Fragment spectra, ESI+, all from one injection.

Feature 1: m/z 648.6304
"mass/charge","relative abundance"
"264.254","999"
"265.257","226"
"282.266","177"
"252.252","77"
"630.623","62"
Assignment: Ion formula probably C42H82NO3+. Some main peaks are unassigned, so the spectrum may be mixed. Observed at 531 s.

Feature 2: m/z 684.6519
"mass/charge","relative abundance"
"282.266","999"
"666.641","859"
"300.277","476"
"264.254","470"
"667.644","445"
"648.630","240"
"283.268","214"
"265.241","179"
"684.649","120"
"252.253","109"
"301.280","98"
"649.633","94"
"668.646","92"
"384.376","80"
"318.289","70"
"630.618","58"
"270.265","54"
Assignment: Ion formula probably C42H86NO5+. Some main peaks are unassigned, so the spectrum may be mixed. Observed at 524 s.

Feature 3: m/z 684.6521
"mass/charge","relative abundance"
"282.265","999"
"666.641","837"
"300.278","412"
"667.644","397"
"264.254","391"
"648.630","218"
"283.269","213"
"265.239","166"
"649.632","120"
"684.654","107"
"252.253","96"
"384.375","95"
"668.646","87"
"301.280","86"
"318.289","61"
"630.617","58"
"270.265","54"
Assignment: Ion formula probably C42H86NO5+. Observed at 526 s.
Assigned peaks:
- m/z 684.654 C42H86NO5+ (precursor)
- m/z 666.641 C42H84NO4+ loss of H2O
- m/z 648.630 C42H82NO3+ loss of 2 H2O
- m/z 630.617 C42H80NO2+ loss of 3 H2O

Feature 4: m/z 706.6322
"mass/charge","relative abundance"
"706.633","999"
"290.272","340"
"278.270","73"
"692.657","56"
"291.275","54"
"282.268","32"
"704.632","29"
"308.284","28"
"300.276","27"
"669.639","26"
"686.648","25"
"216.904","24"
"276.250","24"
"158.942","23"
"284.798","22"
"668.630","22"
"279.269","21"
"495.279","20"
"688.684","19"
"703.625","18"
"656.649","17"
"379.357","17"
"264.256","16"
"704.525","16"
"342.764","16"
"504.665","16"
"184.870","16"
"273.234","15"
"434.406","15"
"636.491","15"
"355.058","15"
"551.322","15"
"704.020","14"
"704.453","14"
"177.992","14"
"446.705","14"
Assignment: Probably Cer 42:0;O4, C42H85NO5, as [M+Na]+. Another ion of the same compound would help confirm this. Observed at 512 s.
Assigned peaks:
- m/z 706.633 C42H85NNaO5+ (precursor)
- m/z 669.639 C42H85O5+ loss of NNa
- m/z 290.272 C16H36NO3+
- m/z 276.250 C15H34NO3+

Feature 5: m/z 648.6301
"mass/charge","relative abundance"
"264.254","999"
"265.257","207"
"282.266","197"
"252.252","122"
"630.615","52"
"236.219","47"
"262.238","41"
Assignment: Ion formula probably C42H82NO3+. Some main peaks are unassigned, so the spectrum may be mixed. Observed at 534 s.

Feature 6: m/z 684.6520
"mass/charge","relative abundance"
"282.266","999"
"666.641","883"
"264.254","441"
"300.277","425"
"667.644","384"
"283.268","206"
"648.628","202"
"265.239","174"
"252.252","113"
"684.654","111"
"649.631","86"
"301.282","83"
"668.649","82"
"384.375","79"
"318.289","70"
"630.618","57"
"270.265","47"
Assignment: Ion formula probably C42H86NO5+. Some main peaks are unassigned, so the spectrum may be mixed. Observed at 513 s.

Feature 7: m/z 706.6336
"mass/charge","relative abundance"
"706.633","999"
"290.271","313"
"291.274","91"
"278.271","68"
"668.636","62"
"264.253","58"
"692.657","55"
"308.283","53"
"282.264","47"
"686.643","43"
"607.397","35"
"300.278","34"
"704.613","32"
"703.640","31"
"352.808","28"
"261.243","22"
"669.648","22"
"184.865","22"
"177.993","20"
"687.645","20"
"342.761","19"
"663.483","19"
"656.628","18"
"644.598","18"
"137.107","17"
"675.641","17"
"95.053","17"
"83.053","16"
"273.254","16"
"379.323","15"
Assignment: Ion formula probably C42H85NNaO5+. Another ion of the same compound would help confirm this. Observed at 515 s.

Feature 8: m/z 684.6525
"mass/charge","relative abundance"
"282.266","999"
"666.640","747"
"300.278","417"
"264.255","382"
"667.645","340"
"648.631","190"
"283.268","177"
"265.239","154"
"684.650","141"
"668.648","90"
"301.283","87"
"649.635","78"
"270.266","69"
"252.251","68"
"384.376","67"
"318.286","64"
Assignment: Ion formula probably C42H86NO5+. Class: Sphingolipids. Observed at 510 s.
Assigned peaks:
- m/z 684.650 C42H86NO5+ (precursor)
- m/z 666.640 C42H84NO4+ loss of H2O
- m/z 648.631 C42H82NO3+ loss of 2 H2O

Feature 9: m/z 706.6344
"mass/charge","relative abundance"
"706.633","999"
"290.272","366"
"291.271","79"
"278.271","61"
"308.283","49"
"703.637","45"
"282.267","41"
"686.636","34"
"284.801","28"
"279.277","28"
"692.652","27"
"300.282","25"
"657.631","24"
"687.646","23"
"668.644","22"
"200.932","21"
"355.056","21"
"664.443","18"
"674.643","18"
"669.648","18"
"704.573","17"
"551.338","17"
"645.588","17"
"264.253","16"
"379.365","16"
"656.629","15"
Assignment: Ion formula probably C42H85NNaO5+. Another ion of the same compound would help confirm this. Observed at 519 s.

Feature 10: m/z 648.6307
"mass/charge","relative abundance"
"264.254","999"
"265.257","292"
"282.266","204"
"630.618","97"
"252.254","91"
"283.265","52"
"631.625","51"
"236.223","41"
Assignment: Ion formula probably C42H82NO3+. Some main peaks are unassigned, so the spectrum may be mixed. Observed at 530 s.

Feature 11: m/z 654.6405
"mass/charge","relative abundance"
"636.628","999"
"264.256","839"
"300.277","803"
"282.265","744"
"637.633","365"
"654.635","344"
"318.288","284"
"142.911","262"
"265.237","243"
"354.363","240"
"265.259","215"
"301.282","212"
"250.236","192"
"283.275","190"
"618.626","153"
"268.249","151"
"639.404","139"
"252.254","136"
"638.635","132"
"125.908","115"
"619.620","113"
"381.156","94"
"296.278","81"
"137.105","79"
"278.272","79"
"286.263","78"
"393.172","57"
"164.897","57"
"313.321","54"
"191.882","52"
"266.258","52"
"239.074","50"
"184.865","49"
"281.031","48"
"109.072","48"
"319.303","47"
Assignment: Probably Cer 41:0;O3, C41H83NO4, as [M+H]+. Some main peaks are unassigned, so the spectrum may be mixed. Observed at 536 s.

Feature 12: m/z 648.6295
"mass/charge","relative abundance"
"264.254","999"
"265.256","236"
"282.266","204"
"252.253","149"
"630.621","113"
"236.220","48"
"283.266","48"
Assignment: Ion formula probably C42H82NO3+. Some main peaks are unassigned, so the spectrum may be mixed. Observed at 532 s.

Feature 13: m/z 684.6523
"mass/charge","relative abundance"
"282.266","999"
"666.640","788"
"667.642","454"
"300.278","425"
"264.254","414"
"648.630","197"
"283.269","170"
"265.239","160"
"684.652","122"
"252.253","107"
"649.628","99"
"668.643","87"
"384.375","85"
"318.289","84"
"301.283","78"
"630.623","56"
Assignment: Ion formula probably C42H86NO5+. Class: Sphingolipids. Observed at 511 s.
Assigned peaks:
- m/z 684.652 C42H86NO5+ (precursor)
- m/z 666.640 C42H84NO4+ loss of H2O
- m/z 648.630 C42H82NO3+ loss of 2 H2O
- m/z 630.623 C42H80NO2+ loss of 3 H2O

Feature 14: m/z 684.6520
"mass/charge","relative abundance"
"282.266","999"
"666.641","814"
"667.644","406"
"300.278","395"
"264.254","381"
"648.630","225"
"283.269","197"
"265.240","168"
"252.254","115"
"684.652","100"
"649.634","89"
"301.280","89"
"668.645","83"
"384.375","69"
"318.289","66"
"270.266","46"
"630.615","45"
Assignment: Ion formula probably C42H86NO5+. Class: Sphingolipids. Observed at 521 s.
Assigned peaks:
- m/z 684.652 C42H86NO5+ (precursor)
- m/z 666.641 C42H84NO4+ loss of H2O
- m/z 648.630 C42H82NO3+ loss of 2 H2O
- m/z 630.615 C42H80NO2+ loss of 3 H2O

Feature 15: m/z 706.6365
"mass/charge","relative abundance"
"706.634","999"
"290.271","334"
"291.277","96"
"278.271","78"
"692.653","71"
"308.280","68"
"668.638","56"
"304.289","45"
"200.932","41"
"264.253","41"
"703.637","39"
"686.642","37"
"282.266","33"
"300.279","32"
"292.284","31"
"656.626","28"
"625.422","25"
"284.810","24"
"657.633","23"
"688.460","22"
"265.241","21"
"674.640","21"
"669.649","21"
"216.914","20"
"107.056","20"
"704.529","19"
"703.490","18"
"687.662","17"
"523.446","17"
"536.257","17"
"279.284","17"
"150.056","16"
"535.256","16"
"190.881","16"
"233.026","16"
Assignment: Ion formula probably C42H85NNaO5+. Another ion of the same compound would help confirm this. Observed at 513 s.

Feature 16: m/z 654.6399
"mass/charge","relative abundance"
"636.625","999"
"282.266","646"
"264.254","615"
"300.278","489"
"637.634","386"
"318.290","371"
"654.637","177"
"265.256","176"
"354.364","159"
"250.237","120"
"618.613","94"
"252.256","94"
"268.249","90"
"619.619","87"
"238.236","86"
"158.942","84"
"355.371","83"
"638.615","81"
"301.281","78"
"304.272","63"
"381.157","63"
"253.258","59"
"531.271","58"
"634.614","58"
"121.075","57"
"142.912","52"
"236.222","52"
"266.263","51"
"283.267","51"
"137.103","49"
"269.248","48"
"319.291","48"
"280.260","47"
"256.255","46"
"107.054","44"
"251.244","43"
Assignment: Probably Cer 41:0;O3, C41H83NO4, as [M+H]+. Observed at 534 s.
Assigned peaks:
- m/z 654.637 C41H84NO4+ (precursor)
- m/z 636.625 C41H82NO3+ loss of H2O
- m/z 618.613 C41H80NO2+ loss of 2 H2O
- m/z 280.260 C18H34NO+
- m/z 269.248 C17H33O2+

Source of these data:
Species: Cyanobacteria
MS platform: maXis
Sample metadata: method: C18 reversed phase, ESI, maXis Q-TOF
Project: Cyanobacteria extracts and fractions - LC-MSMS
Repository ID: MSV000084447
